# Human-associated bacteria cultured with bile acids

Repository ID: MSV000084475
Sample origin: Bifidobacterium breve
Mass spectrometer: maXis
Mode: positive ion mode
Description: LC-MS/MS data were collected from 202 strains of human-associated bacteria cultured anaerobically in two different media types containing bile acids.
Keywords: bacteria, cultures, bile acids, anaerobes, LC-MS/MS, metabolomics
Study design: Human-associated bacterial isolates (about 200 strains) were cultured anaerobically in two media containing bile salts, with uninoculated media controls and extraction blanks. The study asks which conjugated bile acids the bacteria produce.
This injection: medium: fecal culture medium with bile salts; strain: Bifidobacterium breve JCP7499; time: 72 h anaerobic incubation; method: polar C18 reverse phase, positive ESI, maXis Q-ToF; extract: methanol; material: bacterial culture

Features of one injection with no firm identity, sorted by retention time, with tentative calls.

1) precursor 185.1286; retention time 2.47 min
84.0452 10 C4H6NO+
84.9611 15
86.0969 100 C5H12N+ (loss of C4H5NO2)
97.9692 24
112.1122 17 C7H14N+ (loss of C2H3NO2)
113.0337 11 C4H5N2O2+ (loss of C5H12)
135.9720 10
136.0047 9
139.0866 10 C7H11N2O+ (loss of C2H6O)
146.0763 12
Annotation: C9H17N2O2+; most likely C9H16N2O2 as [M+H]+. No structure assigned. (p = 0.75).
Possible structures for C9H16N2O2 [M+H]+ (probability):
- 3-methyl-6-(2-methylpropyl)piperazine-2,5-dione, CC(C)CC1NC(=O)C(C)NC1=O 0.07
- 3-[(2S)-Butan-2-yl]-6-methylpiperazine-2,5-dione, CCC(C)C1NC(=O)C(C)NC1=O 0.04
- not listed 0.89

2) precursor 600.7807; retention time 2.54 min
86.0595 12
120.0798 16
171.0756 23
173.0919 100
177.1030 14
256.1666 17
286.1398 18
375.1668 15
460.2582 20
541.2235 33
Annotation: By mass alone: 173.0919 C7H13N2O3+, 171.0756 C7H11N2O3+, 120.0798 C8H10N+, 86.0595 C4H8NO+. Commonly read as 120.0798 (phenylalanine immonium), though other structures fit. Formula: undetermined. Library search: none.

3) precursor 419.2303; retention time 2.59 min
84.0438 36 C4H6NO+
86.0949 69
102.0529 40
120.0803 43 C8H10N+
127.0865 100 C6H11N2O+
136.0761 36 C8H10NO+
258.1603 40 C15H20N3O+
263.1389 96 C14H19N2O3+
264.1416 45
320.1620 49
Annotation: C21H31N4O5+; most likely C21H30N4O5 as [M+H]+. No structure assigned. This scan alone may not settle the call. (p = 0.90).
Possible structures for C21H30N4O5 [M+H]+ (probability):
- CC(C)C(N)C(=O)NCC(=O)N1CCCC1C(=O)NC(Cc1ccccc1)C(=O)O (in silico) 0.16
- not listed 0.84

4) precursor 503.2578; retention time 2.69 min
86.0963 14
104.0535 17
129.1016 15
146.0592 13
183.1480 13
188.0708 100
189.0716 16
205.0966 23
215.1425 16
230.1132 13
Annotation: By mass alone: 86.0963 C5H12N+. Formula: undetermined. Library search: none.

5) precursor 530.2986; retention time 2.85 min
120.0799 7 C8H10N+
127.0865 26 C6H11N2O+
155.0812 28 C7H11N2O2+
183.1540 6
229.1561 100 C14H19N3+•
230.1592 13
274.1550 5 C15H20N3O2+
284.1424 7 C21H18N+
399.2014 4 C21H27N4O4+
400.2066 4
Annotation: [M+H]+ of C27H39N5O6; a weak lead is CCC(C)C(NC(=O)C1CCCN1C(=O)C(Cc1ccccc1)NC(=O)C1CCCN1C(=O)CN)C(=O)O or something close to it. Class: Polypeptides. (p = 0.52).
Possible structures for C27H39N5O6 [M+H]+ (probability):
- CCC(C)C(NC(=O)C1CCCN1C(=O)C(Cc1ccccc1)NC(=O)C1CCCN1C(=O)CN)C(=O)O 0.20
- CC(C)CC(NC(=O)C1CCCN1C(=O)C(Cc1ccccc1)NC(=O)C1CCCN1C(=O)CN)C(=O)O 0.13
- not listed 0.67

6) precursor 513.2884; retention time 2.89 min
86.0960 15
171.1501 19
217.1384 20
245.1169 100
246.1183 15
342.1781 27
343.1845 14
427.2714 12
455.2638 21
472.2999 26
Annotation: By mass alone: 171.1501 C9H19N2O+, 86.0960 C5H12N+. Commonly read as 86.0960 (leucine or isoleucine immonium), though other structures fit. Formula: undetermined. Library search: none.

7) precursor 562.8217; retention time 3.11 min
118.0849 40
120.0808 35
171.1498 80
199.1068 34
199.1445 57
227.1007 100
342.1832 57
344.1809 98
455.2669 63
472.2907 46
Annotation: By mass alone: 171.1498 C9H19N2O+, 120.0808 C8H10N+. Commonly read as 120.0808 (phenylalanine immonium), though other structures fit. Formula: undetermined. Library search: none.

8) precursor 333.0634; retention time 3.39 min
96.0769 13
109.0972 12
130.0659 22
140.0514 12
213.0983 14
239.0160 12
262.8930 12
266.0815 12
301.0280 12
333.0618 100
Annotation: The ion is C12H14N4NaO4S+. Another ion of the same compound would help confirm this.

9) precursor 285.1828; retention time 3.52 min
84.0435 100 C4H6NO+
86.0954 99 C5H12N+
113.0705 12 C5H9N2O+
132.1035 66
159.0759 12 C6H11N2O3+
163.0092 11
165.0746 13
197.1269 25
227.0375 11
265.0110 11
Annotation: Tentative composition C14H25N2O4+. This scan alone may not settle the call. (p = 0.79)

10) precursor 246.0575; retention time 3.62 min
144.0751 20
154.9416 15
173.0834 23 C11H11NO+•
184.0738 27
204.0489 20
205.0554 20 C11H11NOS+•
212.0700 16 C13H10NO2+ (loss of H2S)
213.0792 15 C13H11NO2+•
228.0467 100 C13H10NOS+ (loss of H2O)
246.0581 31 C13H12NO2S+ precursor
Annotation: Tentative composition C13H12NO2S+. This scan alone may not settle the call. (p = 0.73)

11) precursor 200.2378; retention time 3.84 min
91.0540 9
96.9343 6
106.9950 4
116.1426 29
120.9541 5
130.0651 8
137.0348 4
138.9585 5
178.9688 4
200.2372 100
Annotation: Tentative composition C13H30N+.

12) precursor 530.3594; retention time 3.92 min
110.0709 49 C5H8N3+
156.0762 100 C6H10N3O2+
321.2573 10 C24H33+
339.2748 7
448.3395 13 C27H46NO4+ (loss of C3H2N2O)
494.3383 35 C30H44N3O3+ (loss of 2 H2O)
495.3379 23
512.3530 70
513.3508 33
530.3586 54 C30H48N3O5+ precursor
Annotation: [M+H]+ of C30H47N3O5; probably His-DCA, CC(CCC(=O)NC(Cc1cnc[nH]1)C(=O)O)C1CCC2C3CCC4CC(O)CCC4(C)C3CC(O)C12C or a near isomer. Class: Steroids and steroid derivatives. (p = 0.72)

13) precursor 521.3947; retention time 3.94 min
84.0802 26 C5H10N+
129.1014 40 C6H13N2O+
130.0857 30 C6H12NO2+
140.0731 12
147.1121 18 C6H15N2O2+
485.3722 100 C30H49N2O3+ (loss of 2 H2O)
486.3741 23
503.3842 82 C30H51N2O4+ (loss of H2O)
504.3938 22 C30H52N2O4+•
521.3953 75 C30H53N2O5+ precursor
Annotation: [M+H]+ of C30H52N2O5; a weak lead is Lys-DCA, CC(CCC(=O)NC(CCCCN)C(=O)O)C1CCC2C3CCC4CC(O)CCC4(C)C3CC(O)C12C or something close to it. Class: Steroids and steroid derivatives. (p = 0.58).
Possible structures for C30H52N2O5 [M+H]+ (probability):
- Lys-CDCA, CC(CCC(=O)NC(CCCCN)C(=O)O)C1CCC2C3C(O)CC4CC(O)CCC4(C)C3CCC12C 0.10
- Lys-DCA, CC(CCC(=O)NC(CCCCN)C(=O)O)C1CCC2C3CCC4CC(O)CCC4(C)C3CC(O)C12C 0.07
- CC(CCC(=O)NCCCCC(N)C(=O)O)C1CCC2C3C(O)CC4CC(O)CCC4(C)C3CCC12C (in silico) 0.05
- CC(CCC(=O)NCCCCC(N)C(=O)O)C1CCC2C3CCC4CC(O)CCC4(C)C3CC(O)C12C 0.04
- CC(CCC(=O)NCCCCC(N)C(=O)O)C1CCC2C3CC(O)C4CC(O)CCC4(C)C3CCC12C (in silico) 0.04
- not listed 0.70

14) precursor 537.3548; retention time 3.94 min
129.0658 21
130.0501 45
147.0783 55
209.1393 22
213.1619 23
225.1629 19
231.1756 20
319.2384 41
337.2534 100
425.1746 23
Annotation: The ion is C29H49N2O7+.

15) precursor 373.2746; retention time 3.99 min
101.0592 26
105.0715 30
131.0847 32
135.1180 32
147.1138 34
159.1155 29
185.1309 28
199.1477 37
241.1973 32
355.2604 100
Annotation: The ion is C24H37O3+.

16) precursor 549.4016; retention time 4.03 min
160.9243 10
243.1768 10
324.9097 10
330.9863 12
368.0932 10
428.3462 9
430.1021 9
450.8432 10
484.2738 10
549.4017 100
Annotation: The ion is C30H53N4O5+. This scan alone may not settle the call.

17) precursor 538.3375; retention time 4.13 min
107.0845 21 C8H11+
130.0495 20 C5H8NO3+
148.0606 74 C5H10NO4+
227.1438 28 C16H19O+
319.2412 32
337.2523 100
338.2602 20 C24H34O+•
484.3042 61 C29H42NO5+ (loss of 3 H2O)
485.3142 32 C29H43NO5+•
486.3123 18
Annotation: The ion is C29H48NO8+. Class: Steroids and steroid derivatives. This scan alone may not settle the call. (p = 0.97)

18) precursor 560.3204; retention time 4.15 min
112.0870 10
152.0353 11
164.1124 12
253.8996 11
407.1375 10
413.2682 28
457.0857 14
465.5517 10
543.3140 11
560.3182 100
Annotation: The ion is C29H47NNaO8+. Another ion of the same compound would help confirm this.

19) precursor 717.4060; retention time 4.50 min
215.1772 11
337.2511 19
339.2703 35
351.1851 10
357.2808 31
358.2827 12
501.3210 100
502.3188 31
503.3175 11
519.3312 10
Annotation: The ion is C36H61O14+. This scan alone may not settle the call.

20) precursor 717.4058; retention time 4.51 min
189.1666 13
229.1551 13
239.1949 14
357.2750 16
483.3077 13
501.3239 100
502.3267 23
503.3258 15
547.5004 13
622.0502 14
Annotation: Tentative composition C36H61O14+. Some main peaks are unassigned, so the spectrum may be mixed.

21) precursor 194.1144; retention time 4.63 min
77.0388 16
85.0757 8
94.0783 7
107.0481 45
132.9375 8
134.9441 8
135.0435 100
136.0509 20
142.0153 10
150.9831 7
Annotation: By mass alone: 85.0757 C4H9N2+. Formula: undetermined. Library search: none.

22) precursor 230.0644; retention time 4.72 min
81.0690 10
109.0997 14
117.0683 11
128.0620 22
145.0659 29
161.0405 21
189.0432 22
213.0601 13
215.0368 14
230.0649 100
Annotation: Formula: undetermined. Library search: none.

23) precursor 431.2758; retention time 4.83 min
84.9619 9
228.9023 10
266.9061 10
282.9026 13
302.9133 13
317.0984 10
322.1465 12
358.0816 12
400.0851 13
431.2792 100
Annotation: Tentative composition C24H40NaO5+. This scan alone may not settle the call.

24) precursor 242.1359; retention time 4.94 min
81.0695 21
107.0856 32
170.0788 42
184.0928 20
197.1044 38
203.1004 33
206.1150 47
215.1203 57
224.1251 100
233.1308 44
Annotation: Precursor loses H2O to 224.1251, 2 H2O to 206.1150. Formula: undetermined. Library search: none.

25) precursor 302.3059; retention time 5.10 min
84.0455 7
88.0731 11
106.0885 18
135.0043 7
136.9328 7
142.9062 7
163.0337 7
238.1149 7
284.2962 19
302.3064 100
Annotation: Tentative composition C18H40NO2+.

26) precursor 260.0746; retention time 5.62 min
158.0579 17
159.0258 23 C10H7S+
167.0742 11
183.0676 22 C12H9NO+•
194.0593 27 C13H8NO+ (loss of CH6OS)
195.0670 29 C13H9NO+•
200.0530 41 C12H10NS+ (loss of C2H4O2)
202.0381 12
228.0482 100 C13H10NOS+ (loss of CH4O)
230.0469 13
Annotation: Tentative composition C14H14NO2S+. (p = 0.89)

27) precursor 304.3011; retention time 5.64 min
91.0537 100 C7H7+
95.0559 7
134.9419 5
212.2388 50
212.9115 5
213.2419 15
222.8987 7
299.8664 5
302.3071 6
304.2985 38 C21H38N+ precursor
Annotation: [M]+ of C21H38N; probably Benzododecinium, CCCCCCCCCCCC[N+](C)(C)Cc1ccccc1 or a near isomer. Class: Benzene and substituted derivatives. This scan alone may not settle the call. (p = 0.87).
Possible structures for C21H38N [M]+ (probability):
- Benzododecinium, CCCCCCCCCCCC[N+](C)(C)Cc1ccccc1 0.87
- not listed 0.13

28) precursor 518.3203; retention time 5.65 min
86.0953 28
104.1059 21 C5H14NO+
125.0029 11
184.0736 100
185.0787 20
220.0758 14
251.9200 11
281.0314 15
284.9827 12
518.3251 12 C24H50NNaO7P+ precursor
Annotation: Tentative composition C24H50NNaO7P+. Class: Glycerophospholipids. This scan alone may not settle the call. (p = 0.87)

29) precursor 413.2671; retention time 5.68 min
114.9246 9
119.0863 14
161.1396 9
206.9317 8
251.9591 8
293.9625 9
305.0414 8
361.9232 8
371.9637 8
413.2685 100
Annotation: Tentative composition C24H38NaO4+. This scan alone may not settle the call.

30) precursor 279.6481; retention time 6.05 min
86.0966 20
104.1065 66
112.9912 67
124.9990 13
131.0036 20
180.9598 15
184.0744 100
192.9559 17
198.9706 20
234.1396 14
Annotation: Formula: undetermined. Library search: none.

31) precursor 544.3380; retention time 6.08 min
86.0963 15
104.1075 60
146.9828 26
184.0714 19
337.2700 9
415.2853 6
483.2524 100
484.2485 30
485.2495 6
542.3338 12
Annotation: Tentative composition C28H51NO7P+. Some main peaks are unassigned, so the spectrum may be mixed.

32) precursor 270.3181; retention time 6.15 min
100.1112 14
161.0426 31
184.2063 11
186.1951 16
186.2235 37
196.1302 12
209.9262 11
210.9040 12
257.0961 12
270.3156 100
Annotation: Formula: undetermined. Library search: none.

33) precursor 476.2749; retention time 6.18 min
120.9661 8
195.0049 15
216.9534 6
313.2711 32
314.2758 8
353.2592 12
415.2302 17
433.2329 100 C19H39NaO7P+ (loss of C2H5N)
434.2130 9
467.2682 8
Annotation: Probably LPE 16:0, C21H44NO7P, as [M+Na]+. (p = 0.79)

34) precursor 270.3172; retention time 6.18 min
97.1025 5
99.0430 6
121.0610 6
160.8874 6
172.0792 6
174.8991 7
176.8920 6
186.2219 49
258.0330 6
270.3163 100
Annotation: The ion is C18H40N+. This scan alone may not settle the call.
